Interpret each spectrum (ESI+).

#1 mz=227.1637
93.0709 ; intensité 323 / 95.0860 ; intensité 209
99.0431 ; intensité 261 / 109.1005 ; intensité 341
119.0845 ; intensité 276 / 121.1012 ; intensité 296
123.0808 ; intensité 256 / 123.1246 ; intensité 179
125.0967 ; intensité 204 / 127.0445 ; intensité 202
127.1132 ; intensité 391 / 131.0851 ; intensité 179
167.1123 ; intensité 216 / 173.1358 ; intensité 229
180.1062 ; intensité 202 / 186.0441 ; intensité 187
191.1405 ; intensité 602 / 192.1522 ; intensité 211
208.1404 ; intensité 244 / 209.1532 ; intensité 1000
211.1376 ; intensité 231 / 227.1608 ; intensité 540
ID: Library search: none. No formula scored well. Losses from the precursor: H2O to 209.1532. Small ions: 125.0967 C8H13O+, 121.1012 C9H13+, 109.1005 C8H13+, 95.0860 C7H11+, 93.0709 C7H9+. Observed at 2.8 min.

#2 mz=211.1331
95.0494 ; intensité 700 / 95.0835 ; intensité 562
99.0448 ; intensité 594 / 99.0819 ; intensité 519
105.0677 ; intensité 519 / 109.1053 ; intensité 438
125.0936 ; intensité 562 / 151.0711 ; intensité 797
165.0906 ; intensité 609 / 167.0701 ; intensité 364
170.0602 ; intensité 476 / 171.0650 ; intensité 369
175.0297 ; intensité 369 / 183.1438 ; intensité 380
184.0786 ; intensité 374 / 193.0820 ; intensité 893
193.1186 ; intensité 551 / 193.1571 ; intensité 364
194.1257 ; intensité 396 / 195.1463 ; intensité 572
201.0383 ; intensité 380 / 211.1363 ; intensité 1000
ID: Best ion formula, uncertain: C12H19O3+. Some main peaks are unassigned, so the spectrum may be mixed. Observed at 2.7 min.

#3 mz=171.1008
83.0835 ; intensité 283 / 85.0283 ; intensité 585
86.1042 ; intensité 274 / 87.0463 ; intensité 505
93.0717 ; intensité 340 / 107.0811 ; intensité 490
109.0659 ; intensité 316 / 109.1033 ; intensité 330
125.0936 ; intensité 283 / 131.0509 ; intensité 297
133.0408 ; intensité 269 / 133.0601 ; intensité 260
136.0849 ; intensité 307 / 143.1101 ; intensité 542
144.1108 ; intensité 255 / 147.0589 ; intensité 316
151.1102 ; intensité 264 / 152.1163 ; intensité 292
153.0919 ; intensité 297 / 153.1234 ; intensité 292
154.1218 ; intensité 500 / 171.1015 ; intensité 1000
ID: Best ion formula, uncertain: C9H15O3+. Some main peaks are unassigned, so the spectrum may be mixed. Observed at 2.8 min.

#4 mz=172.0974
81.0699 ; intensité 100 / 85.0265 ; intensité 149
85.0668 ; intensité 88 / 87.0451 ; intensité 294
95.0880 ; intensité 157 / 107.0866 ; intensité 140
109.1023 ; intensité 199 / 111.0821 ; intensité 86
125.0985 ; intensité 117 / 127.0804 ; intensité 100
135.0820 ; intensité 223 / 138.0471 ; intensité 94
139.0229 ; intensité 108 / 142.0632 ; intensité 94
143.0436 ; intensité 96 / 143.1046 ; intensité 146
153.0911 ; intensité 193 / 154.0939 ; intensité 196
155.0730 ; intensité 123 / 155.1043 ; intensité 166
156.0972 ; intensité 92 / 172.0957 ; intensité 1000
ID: Likely formula C8H13NO3 ([M+H]+, ion C8H14NO3+). Observed at 2.8 min.

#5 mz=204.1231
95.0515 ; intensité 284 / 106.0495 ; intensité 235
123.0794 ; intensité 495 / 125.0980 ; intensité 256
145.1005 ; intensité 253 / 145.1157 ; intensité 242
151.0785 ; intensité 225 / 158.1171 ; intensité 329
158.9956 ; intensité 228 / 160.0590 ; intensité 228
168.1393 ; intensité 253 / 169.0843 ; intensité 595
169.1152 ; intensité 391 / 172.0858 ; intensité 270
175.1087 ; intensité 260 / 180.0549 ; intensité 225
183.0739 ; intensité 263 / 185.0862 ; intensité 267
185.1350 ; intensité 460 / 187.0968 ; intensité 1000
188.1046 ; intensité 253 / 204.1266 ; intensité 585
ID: The ion is C9H18NO4+. Some main peaks are unassigned, so the spectrum may be mixed. Observed at 2.8 min.

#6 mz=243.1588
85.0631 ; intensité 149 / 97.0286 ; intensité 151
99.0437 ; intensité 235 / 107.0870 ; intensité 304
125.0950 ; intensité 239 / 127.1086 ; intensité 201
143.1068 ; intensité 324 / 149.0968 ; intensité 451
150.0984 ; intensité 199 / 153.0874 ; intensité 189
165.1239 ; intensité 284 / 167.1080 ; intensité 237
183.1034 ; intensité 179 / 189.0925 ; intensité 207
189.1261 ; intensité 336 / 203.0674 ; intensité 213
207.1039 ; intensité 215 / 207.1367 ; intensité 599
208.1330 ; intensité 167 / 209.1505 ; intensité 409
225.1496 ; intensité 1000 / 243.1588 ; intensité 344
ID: Best ion formula, uncertain: C13H23O4+. Observed at 2.8 min.

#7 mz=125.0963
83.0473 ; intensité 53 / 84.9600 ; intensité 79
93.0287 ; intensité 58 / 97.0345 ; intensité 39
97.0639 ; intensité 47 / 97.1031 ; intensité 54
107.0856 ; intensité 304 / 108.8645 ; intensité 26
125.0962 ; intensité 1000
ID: Likely formula C8H12O ([M+H]+, ion C8H13O+). This scan alone may not settle the call. Observed at 2.7 min.
Fragment ions: 97.0639: C6H9O+ (C2H4 lost); 107.0856: C8H11+ (H2O lost); 125.0962: precursor
Chance of each structure for C8H12O [M+H]+: 0.07 2,6-Octadienal, CC=CCCC=CC=O; 0.05 1-(5-methylcyclopenten-1-yl)ethanone, CC(=O)C1=CCCC1C; 0.04 1-(3-methylcyclopent-3-en-1-yl)ethanone, CC(=O)C1CC=C(C)C1; 0.84 other

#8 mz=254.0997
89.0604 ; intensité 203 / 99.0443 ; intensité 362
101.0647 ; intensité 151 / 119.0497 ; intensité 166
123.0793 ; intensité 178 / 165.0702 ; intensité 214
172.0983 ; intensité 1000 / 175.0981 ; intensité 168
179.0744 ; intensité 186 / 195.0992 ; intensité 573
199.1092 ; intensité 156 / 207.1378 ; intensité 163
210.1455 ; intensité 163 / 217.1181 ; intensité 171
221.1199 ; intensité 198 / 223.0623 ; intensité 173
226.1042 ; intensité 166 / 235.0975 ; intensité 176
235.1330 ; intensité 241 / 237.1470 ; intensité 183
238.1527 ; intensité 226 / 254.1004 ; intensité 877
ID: Best ion formula, uncertain: C10H17NNaO5+. This ion alone may not settle the call. Observed at 2.8 min.

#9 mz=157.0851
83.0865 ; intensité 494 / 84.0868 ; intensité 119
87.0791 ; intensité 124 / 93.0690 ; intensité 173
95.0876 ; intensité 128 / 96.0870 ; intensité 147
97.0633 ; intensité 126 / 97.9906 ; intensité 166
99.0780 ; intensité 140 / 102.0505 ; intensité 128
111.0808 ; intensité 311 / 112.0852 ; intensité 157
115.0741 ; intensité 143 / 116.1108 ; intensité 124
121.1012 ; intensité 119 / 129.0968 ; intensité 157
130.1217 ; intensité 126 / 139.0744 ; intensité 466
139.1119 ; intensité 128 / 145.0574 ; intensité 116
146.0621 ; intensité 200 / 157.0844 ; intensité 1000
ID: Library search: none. No formula scored well. Losses from the precursor: H2O to 139.0744, C2H2O to 115.0741, C2H4O2 to 97.0633, CH2O2 + H2O to 93.0690. Small ions: 83.0865 C6H11+. Observed at 2.9 min.

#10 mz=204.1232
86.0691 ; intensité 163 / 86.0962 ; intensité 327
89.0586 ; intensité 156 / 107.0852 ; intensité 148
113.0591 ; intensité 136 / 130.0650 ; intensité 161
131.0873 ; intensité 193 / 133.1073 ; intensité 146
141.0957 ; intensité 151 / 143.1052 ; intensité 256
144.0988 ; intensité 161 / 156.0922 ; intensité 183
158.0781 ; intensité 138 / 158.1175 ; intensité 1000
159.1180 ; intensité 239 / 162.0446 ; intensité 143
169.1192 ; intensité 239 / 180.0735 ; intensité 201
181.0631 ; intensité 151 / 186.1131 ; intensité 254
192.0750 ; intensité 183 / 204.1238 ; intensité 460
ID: The ion is C9H18NO4+. Some main peaks are unassigned, so the spectrum may be mixed. Observed at 2.9 min.

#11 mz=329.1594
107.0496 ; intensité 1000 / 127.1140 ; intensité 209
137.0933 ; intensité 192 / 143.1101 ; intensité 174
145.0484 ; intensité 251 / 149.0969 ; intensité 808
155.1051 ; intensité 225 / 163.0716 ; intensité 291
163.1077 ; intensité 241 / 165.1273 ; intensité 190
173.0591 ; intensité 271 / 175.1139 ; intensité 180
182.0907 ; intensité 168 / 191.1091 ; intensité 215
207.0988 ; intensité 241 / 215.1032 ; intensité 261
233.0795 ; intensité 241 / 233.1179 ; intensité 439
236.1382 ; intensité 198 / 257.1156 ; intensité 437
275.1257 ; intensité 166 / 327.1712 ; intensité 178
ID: Best ion formula, uncertain: C16H25O7+. Observed at 2.8 min.

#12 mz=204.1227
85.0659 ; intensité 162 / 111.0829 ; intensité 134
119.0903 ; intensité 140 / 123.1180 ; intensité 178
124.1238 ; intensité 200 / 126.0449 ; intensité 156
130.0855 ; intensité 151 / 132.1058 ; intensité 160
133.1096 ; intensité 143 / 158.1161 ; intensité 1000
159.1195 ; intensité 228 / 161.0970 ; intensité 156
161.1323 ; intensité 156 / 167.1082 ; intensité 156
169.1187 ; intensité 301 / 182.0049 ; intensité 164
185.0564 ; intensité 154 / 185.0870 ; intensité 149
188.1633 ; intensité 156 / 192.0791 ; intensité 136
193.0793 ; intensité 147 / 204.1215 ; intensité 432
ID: The ion is C9H18NO4+. Some main peaks are unassigned, so the spectrum may be mixed. Observed at 2.8 min.

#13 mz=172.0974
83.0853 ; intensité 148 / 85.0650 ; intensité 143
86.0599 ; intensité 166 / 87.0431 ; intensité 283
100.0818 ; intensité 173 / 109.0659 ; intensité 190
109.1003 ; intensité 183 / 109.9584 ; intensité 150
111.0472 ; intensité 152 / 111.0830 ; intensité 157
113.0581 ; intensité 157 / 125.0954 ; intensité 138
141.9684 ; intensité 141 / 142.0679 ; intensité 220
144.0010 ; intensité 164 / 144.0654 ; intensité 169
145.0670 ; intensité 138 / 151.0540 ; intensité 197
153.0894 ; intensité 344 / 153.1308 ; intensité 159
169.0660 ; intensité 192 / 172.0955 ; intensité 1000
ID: Likely formula C8H13NO3 ([M+H]+, ion C8H14NO3+). Some main peaks are unassigned, so the spectrum may be mixed. Observed at 2.8 min.

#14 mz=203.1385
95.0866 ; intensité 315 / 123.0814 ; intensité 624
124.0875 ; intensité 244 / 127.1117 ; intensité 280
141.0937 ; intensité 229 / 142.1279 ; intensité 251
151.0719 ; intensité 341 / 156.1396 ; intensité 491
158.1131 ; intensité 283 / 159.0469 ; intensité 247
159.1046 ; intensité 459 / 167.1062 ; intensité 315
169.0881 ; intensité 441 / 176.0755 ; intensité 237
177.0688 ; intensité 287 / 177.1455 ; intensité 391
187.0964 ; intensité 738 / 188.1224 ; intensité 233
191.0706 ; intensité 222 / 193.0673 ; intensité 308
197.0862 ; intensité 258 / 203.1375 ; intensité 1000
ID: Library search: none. No formula scored well. Small ions: 95.0866 C7H11+. Observed at 2.7 min.

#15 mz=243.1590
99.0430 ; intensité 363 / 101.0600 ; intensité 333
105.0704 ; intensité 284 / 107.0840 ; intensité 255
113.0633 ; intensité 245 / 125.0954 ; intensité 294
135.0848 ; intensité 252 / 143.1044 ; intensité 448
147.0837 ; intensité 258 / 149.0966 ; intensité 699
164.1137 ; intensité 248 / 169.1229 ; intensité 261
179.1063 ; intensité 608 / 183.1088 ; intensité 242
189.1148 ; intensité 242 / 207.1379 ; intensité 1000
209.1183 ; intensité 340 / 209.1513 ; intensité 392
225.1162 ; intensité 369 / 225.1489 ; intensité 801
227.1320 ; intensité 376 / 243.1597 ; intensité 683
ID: Best ion formula, uncertain: C13H23O4+. Observed at 2.8 min.

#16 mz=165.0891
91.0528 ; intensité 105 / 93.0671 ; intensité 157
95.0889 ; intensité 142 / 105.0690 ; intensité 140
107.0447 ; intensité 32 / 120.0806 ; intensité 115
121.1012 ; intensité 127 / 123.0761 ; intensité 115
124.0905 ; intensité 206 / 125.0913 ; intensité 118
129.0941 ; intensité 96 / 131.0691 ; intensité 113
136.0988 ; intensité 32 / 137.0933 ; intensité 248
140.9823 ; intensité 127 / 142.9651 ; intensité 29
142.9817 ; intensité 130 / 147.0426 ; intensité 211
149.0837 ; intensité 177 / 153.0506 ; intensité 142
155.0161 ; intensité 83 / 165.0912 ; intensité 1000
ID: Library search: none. No formula scored well. Losses from the precursor: CO to 137.0933, C2H4O2 to 105.0690. Small ions: 121.1012 C9H13+, 120.0806 C8H10N+. Observed at 2.9 min.

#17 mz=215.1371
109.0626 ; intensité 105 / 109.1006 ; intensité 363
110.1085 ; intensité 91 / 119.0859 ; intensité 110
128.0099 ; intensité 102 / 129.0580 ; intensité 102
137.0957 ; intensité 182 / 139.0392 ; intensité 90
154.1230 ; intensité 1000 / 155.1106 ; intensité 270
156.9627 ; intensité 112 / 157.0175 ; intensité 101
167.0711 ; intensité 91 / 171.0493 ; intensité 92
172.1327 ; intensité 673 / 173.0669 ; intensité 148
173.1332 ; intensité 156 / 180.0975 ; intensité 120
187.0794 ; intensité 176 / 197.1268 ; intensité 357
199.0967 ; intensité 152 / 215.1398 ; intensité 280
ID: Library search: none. No formula scored well. Losses from the precursor: H2O to 197.1268. Small ions: 109.1006 C8H13+. Observed at 2.8 min.

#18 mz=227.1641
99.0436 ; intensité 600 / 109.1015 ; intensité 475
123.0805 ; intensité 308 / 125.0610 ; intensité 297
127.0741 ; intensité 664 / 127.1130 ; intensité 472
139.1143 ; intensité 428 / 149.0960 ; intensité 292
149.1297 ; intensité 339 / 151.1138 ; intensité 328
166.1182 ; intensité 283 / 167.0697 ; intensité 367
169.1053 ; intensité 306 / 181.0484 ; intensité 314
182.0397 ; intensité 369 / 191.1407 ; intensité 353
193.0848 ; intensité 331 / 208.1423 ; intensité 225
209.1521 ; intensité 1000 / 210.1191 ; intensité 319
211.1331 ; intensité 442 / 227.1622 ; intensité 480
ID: The ion is C13H23O3+. Some main peaks are unassigned, so the spectrum may be mixed. Observed at 2.8 min.

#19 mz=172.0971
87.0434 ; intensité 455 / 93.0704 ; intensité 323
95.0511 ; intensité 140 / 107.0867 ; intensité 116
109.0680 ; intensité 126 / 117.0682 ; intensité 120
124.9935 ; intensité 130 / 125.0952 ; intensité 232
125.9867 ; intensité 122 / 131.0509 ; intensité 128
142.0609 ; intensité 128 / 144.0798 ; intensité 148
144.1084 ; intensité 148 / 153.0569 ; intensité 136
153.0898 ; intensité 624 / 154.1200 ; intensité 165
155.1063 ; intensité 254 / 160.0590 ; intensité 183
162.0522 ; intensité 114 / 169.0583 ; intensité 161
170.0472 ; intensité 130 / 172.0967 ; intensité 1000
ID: Best ion formula, uncertain: C8H14NO3+. Some main peaks are unassigned, so the spectrum may be mixed. Observed at 2.8 min.

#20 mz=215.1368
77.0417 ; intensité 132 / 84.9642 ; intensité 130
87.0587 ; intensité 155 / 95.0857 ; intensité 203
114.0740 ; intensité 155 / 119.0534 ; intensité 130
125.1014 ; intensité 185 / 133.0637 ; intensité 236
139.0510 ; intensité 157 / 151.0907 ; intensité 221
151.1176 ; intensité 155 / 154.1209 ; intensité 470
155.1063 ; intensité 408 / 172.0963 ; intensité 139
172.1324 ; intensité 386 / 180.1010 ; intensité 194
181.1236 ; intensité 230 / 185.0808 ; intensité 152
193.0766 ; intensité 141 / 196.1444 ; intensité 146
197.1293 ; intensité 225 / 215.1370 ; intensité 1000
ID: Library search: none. No formula scored well. Observed at 2.8 min.

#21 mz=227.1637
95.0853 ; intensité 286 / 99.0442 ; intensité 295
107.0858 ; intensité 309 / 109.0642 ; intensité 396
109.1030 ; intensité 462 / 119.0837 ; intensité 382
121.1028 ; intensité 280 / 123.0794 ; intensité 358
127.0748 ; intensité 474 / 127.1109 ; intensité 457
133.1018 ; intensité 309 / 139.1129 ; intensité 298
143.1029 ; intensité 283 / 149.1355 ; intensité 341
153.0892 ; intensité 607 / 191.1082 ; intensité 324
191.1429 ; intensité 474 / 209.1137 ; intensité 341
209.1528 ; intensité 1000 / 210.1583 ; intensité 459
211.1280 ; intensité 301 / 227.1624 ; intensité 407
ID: The ion is C13H23O3+. Some main peaks are unassigned, so the spectrum may be mixed. Observed at 2.8 min.

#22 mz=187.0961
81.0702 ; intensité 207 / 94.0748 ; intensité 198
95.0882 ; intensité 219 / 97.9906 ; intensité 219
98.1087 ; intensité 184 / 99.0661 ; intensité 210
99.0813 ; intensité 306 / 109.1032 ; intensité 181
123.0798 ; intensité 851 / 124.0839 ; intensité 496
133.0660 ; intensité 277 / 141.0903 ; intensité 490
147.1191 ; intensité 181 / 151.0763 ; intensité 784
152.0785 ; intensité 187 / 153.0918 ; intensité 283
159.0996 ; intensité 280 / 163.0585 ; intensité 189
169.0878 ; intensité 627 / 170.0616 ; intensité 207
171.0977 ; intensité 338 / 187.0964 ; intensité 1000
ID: Likely formula C9H14O4 ([M+H]+, ion C9H15O4+). Observed at 2.7 min.

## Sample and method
Organism: Homo sapiens
MS platform: maXis
Material: skin of right hand
Data set: Amazon urbanization skin and environmental samples
